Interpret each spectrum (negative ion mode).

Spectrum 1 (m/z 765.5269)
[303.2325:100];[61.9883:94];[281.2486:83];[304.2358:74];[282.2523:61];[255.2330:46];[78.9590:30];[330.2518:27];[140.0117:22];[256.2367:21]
The ion is C43H75NO8P-. Likely class: Glycerophospholipids. What was isolated is the M+1 isotope of that ion. CE 27.5.

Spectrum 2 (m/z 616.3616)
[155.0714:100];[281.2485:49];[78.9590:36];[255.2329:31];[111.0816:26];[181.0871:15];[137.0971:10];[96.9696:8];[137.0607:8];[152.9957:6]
Ranked ion formulas (unconfirmed): C31H55NO9P- (score 0.84, explains 97%). Top candidate: [M-H]- of C31H56NO9P. Assuming C31H55NO9P-: main product ions: 281.2485 C18H33O2-, 181.0871 C10H13O3-, 155.0714 C8H11O3-, 137.0971 C9H13O-, 137.0607 C8H9O2-, 111.0816 C7H11O-, 96.9696 H2O4P-, 78.9590 O3P-. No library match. CE 27.5.

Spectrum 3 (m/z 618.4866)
[78.9590:100] O3P-;[183.1026:81] C10H15O3-;[255.2328:67];[155.0714:27] C8H11O3-;[96.9695:24] H2O4P-;[141.0556:11] C7H9O3-;[152.9959:9];[618.4871:9] precursor;[115.0401:7] C5H7O3-;[111.0815:7] C7H11O-
Best ion formula, uncertain: C34H69NO6P-. CE 27.5.

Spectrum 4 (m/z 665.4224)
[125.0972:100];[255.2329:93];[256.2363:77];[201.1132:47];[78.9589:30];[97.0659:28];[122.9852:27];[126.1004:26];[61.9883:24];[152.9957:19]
Formula: undetermined. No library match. CE 27.5.

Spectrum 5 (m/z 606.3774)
[171.1026:100] C9H15O3-;[255.2328:44];[143.0714:11] C7H11O3-;[78.9590:9] O3P-;[61.9882:4];[256.2363:3]
A weak lead: PE 25:1;O, C30H58NO9P, [M-H]-. CE 27.5.

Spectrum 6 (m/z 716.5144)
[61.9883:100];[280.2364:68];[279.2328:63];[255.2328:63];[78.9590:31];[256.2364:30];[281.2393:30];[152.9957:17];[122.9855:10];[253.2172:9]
Best ion formula, uncertain: C39H73NO8P-. What was isolated is the M+2 isotope of that ion. CE 27.5.

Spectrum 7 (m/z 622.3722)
[255.2329:100];[122.9853:57] C2H4O4P-;[83.0138:39] C4H3O2-;[78.9590:29] O3P-;[152.9958:28];[115.0400:24] C5H7O3-;[83.0502:21] C5H7O-;[125.0971:12] C8H13O-;[127.0037:11] C5H3O4-;[159.0662:11] C7H11O4-
A weak lead: PE 25:1;O2, C30H58NO10P, [M-H]-. CE 27.5.

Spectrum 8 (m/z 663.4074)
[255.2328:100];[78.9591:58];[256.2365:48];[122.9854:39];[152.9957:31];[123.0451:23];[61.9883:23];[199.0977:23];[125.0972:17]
Formula: undetermined. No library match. CE 27.5.

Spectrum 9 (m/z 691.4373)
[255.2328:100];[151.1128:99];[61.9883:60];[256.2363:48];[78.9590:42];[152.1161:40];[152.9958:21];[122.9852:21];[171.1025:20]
Formula: undetermined. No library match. CE 27.5.

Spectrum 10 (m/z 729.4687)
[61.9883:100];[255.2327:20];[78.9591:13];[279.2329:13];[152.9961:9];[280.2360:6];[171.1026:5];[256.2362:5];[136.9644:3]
Ranked ion formulas (unconfirmed): C34H70N2O12P- (score 0.16, explains 88%). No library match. CE 27.5.

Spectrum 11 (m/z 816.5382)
[279.2328:100] C18H31O2-;[61.9883:88];[255.2328:79];[293.2124:24] C18H29O3-;[78.9590:21] O3P-;[59.0137:12] C2H3O2-;[152.9958:8];[269.2113:8] C16H29O3-
Best ion formula, uncertain: C43H79NO11P-. This ion alone may not settle the call. CE 27.5.

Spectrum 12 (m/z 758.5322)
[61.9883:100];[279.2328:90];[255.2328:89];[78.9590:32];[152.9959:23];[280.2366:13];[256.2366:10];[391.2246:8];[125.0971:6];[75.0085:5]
Ranked ion formulas (unconfirmed): C41H77NO9P- (score 0.52, explains 85%). Assuming C41H77NO9P-: peaks explained: 391.2246 C19H36O6P-, 279.2328 C18H31O2-, 125.0971 C8H13O-, 78.9590 O3P-, 75.0085 C2H3O3-. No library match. CE 27.5.

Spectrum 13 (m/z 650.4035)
[255.2329:100];[111.0816:79] C7H11O-;[187.0977:52] C9H15O4-;[78.9590:31] O3P-;[171.1027:22] C9H15O3-;[83.0502:22] C5H7O-;[122.9854:20] C2H4O4P-;[155.0713:19] C8H11O3-;[152.9959:15];[111.0451:10] C6H7O2-
Likely the lipid PC 24:1;O2 (C32H62NO10P, [M-H]-). CE 27.5.

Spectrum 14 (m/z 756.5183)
[279.2328:100] C18H31O2-;[255.2328:54];[61.9883:27];[293.2124:17] C18H29O3-;[78.9591:11] O3P-;[269.2119:5] C16H29O3-;[72.9930:5] C2HO3-;[255.2575:4];[152.9961:4];[168.0427:3]
Best ion formula, uncertain: C41H75NO9P-. Likely class: Glycerophospholipids. CE 27.5.

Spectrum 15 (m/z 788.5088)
[61.9883:100];[283.2644:40] C18H35O2-;[152.9959:25];[78.9591:23] O3P-;[255.2330:18];[279.2338:15] C18H31O2-;[281.2486:14] C18H33O2-;[293.2131:7];[269.2114:6] C16H29O3-;[171.1028:5] C9H15O3-
Best ion formula, uncertain: C41H75NO11P-. This ion alone may not settle the call. CE 27.5.

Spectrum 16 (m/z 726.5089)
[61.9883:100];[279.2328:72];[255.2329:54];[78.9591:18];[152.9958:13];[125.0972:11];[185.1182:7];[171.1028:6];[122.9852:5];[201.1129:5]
Ranked ion formulas (unconfirmed): C40H73NO8P- (score 0.77, explains 100%). Assuming C40H73NO8P-: fragment formulas: 279.2328 C18H31O2-, 201.1129 C10H17O4-, 185.1182 C10H17O3-, 171.1028 C9H15O3-, 125.0972 C8H13O-, 122.9852 C2H4O4P-, 78.9591 O3P-. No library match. CE 27.5.

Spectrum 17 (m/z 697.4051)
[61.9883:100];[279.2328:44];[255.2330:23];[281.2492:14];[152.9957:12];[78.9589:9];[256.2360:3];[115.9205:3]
Ranked ion formulas (unconfirmed): C32H62N2O12P- (score 0.09, explains 84%). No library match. CE 27.5.

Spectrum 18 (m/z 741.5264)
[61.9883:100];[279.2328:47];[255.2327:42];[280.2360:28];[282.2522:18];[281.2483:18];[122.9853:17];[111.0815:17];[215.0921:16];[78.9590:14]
The ion is C41H75NO8P-. Likely class: Glycerophospholipids. What was isolated is the M+1 isotope of that ion. CE 27.5.

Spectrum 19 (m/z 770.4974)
[61.9883:100];[255.2328:22];[279.2327:16] C18H31O2-;[78.9590:12] O3P-;[293.2128:9] C18H29O3-;[152.9958:7];[307.2286:5] C19H31O3-;[269.2121:4] C16H29O3-;[125.0972:4]
Best ion formula, uncertain: C41H73NO10P-. Likely class: Glycerophospholipids. CE 27.5.

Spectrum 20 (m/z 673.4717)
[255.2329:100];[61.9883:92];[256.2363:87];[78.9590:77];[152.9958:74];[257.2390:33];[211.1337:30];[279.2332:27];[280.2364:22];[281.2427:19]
Best ion formula, uncertain: C37H68O8P-. What was isolated is the M+2 isotope of that ion. CE 27.5.

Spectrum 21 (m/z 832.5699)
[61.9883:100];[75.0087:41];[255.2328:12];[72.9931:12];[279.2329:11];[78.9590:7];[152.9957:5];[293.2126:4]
Formula: undetermined. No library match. CE 27.5.

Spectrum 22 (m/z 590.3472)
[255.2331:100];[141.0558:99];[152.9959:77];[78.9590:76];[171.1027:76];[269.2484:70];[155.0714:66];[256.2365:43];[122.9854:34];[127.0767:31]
Ranked ion formulas (unconfirmed): C29H53NO9P- (score 0.41, explains 93%). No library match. CE 27.5.

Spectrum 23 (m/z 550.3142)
[101.0244:100] C4H5O3-;[115.0401:33] C5H7O3-;[269.2485:30] C17H33O2-;[171.1027:23] C9H15O3-;[255.2328:22];[78.9590:15] O3P-;[152.9959:15];[256.2362:13];[59.0138:7] C2H3O2-;[157.0869:7] C8H13O3-
A weak lead: PE 21:1;O, C26H50NO9P, [M-H]-. CE 27.5.

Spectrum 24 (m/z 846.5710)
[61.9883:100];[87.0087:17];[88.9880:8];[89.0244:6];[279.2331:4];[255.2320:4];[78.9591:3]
Formula: undetermined. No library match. CE 27.5.

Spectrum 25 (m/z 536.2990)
[101.0244:100] C4H5O3-;[255.2328:39];[280.2645:21] C18H34NO-;[237.2222:14] C16H29O-;[254.2489:5] C16H32NO-;[452.2778:5] C21H43NO7P-;[263.2380:5] C18H31O-;[196.0381:4] C5H11NO5P-;[57.0345:4];[61.9883:4]
Likely the lipid PE 20:1;O (C25H48NO9P, [M-H]-). CE 27.5.

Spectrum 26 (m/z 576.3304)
[141.0558:100] C7H9O3-;[255.2329:86];[115.0401:37] C5H7O3-;[59.0138:24] C2H3O2-;[155.0714:19] C8H11O3-;[78.9590:17] O3P-;[97.0658:14] C6H9O-;[152.9957:11];[452.2786:11] C21H43NO7P-;[195.1026:10] C11H15O3-
Best ion formula, uncertain: C28H51NO9P-. CE 27.5.

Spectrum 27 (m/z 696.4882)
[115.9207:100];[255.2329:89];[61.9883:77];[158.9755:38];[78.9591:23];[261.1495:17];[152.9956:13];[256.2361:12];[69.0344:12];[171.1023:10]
Formula: undetermined. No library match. CE 27.5.

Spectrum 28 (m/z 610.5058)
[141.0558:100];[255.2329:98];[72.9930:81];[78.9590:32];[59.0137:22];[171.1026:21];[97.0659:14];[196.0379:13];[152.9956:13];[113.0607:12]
Formula: undetermined. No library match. CE 27.5.

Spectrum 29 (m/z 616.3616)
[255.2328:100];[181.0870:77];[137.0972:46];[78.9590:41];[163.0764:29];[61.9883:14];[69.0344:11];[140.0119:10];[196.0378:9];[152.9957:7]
Ranked ion formulas (unconfirmed): C31H55NO9P- (score 0.89, explains 100%). Assuming C31H55NO9P-: assigned ions: 196.0378 C5H11NO5P-, 181.0870 C10H13O3-, 163.0764 C10H11O2-, 140.0119 C2H7NO4P-, 137.0972 C9H13O-, 78.9590 O3P-, 69.0344 C4H5O-. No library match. CE 27.5.

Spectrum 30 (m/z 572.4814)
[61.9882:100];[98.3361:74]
The ion is C34H67ClNO3-. Likely class: Sphingolipids. This ion alone may not settle the call. CE 27.5.

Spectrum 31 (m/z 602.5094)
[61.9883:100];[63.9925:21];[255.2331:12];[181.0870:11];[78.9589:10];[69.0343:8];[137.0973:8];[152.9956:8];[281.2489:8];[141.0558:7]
Formula: undetermined. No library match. CE 27.5.

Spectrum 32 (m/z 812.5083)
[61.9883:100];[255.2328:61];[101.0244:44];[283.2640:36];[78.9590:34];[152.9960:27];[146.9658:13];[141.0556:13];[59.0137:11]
Formula: undetermined. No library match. CE 27.5.

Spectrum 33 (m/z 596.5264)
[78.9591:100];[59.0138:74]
The ion is C36H70NO5-. This ion alone may not settle the call. Much of the strong signal is not assigned to this ion. CE 27.5.

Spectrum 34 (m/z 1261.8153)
[290.0879:100] C11H16NO8-;[87.0087:95] C3H3O3-;[98.3368:31]
Tentatively GM3 d20:1/22:1, CCCCCCCCC=CCCCCCCCCCCCC(=O)NC(COC1OC(CO)C(OC2OC(CO)C(O)C(OC3(C(=O)O)CC(O)C(NC(C)=O)C(C(O)C(O)CO)O3)C2O)C(O)C1O)C(O)C=CCCCCCCCCCCCCCCC or a related isomer (C65H118N2O21, [M-H]-). Likely class: Sphingolipids. CE 27.5.
Candidates for C65H118N2O21 [M-H]-, with the chance of each: GM3 d18:1/24:1, CCCCCCCCC=CCCCCCCCCCCCCCC(=O)NC(COC1OC(CO)C(OC2OC(CO)C(O)C(OC3(C(=O)O)CC(O)C(NC(C)=O)C(C(O)C(O)CO)O3)C2O)C(O)C1O)C(O)C=CCCCCCCCCCCCCC (0.24) | GM3 d20:1/22:1, CCCCCCCCC=CCCCCCCCCCCCC(=O)NC(COC1OC(CO)C(OC2OC(CO)C(O)C(OC3(C(=O)O)CC(O)C(NC(C)=O)C(C(O)C(O)CO)O3)C2O)C(O)C1O)C(O)C=CCCCCCCCCCCCCCCC (0.11) | CCCCCCC=CCCCCCCCCCC(=O)NC(COC1OC(CO)C(OC2OC(CO)C(O)C(OC3(C(=O)O)CC(O)C(NC(C)=O)C(C(O)C(O)CO)O3)C2O)C(O)C1O)C(O)C=CCCCCCCCCCCCCCCCCCCC (0.05) | CCCCCCCCC=CCCCCCC(=O)NC(COC1OC(CO)C(OC2OC(CO)C(O)C(OC3(C(=O)O)CC(O)C(NC(C)=O)C(C(O)C(O)CO)O3)C2O)C(O)C1O)C(O)C=CCCCCCCCCCCCCCCCCCCCCC (0.03) | not listed (0.57)
